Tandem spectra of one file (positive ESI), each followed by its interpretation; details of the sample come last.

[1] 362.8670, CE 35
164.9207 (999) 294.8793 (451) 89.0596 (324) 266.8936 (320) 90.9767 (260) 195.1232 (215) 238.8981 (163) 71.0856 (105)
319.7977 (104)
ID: Reads as inorganic or metal-containing ion. The spectrum may be mixed. RT 50 s.

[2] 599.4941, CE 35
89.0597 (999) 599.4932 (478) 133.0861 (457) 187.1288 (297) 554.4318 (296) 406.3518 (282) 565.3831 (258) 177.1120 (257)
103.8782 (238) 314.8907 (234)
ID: Fragments with one fitting formula: 89.0597 C4H9O2+. Commonly read as 89.0597 (polyethylene glycol unit), though other structures fit. RT 51 s.

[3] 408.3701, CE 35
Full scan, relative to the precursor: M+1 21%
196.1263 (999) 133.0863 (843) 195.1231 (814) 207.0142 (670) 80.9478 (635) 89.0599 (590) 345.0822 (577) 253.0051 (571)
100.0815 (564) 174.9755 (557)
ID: Best ion formula, uncertain: C22H50NO5+. This scan alone may not settle the call. Much of the strong signal is not assigned to this ion. RT 51 s.

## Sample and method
Source: Homo sapiens
MS platform: Obitrap ID-X Tribrid
Decomposition stage: Fresh
Clinical group: deceased body donor
Time: 2-10 days (fresh, pre-placement)
Material: tibial bone
Method: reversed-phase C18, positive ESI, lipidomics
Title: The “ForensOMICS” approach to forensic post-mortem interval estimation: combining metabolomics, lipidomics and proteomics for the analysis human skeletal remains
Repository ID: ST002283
